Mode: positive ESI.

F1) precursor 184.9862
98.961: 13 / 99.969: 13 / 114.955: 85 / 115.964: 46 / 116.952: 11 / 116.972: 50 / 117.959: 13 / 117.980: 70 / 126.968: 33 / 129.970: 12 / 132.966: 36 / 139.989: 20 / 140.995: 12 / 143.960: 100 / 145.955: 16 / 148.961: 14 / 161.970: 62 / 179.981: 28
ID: Reads as inorganic or metal-containing ion. Confidence 0.80. RT = 7.5 min

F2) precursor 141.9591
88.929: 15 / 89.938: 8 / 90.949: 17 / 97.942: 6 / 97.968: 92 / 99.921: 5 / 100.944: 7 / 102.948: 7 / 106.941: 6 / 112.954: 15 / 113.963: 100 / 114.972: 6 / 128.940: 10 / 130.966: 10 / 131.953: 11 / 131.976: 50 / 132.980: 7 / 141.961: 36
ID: Reads as inorganic or metal-containing ion. Confidence 0.80. RT = 7.6 min

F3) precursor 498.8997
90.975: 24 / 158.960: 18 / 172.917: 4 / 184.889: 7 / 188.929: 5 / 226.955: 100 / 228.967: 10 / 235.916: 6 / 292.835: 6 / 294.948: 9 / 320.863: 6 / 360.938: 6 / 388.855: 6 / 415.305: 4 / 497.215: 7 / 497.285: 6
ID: Reads as inorganic or metal-containing ion. Confidence 0.80. RT = 7.5 min

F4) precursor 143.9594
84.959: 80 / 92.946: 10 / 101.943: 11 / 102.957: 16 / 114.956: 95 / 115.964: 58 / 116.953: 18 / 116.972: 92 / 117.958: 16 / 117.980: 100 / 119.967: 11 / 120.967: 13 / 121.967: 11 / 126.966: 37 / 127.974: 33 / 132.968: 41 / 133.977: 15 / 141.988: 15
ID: Reads as inorganic or metal-containing ion. Confidence 0.80. RT = 7.5 min

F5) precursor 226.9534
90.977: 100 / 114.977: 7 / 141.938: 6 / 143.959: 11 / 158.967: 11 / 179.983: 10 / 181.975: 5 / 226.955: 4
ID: Reads as salt cluster ion (C3HO4F3Na3+). This scan alone may not settle the call. Confidence 0.95. RT = 7.5 min

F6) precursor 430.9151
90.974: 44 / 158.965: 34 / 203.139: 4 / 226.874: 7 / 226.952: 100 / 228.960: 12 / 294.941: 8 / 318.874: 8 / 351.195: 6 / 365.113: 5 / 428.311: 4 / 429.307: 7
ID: Reads as inorganic or metal-containing ion. Confidence 0.80. RT = 7.5 min

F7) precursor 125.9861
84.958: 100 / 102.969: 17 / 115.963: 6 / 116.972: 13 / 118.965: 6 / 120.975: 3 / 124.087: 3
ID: Reads as inorganic or metal-containing ion. Confidence 0.80. RT = 7.5 min

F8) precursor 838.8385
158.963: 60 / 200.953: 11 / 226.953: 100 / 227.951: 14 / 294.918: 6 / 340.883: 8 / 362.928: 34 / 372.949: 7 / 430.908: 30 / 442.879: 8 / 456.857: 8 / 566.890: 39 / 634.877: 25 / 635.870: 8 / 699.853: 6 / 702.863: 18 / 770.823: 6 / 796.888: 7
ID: Reads as salt cluster ion (C12H8O20F6Na11+). This scan alone may not settle the call. Confidence 0.75. RT = 7.5 min

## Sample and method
Acquired on: maXis
Run type: blank
Data set: DrugMetabolism
Tags: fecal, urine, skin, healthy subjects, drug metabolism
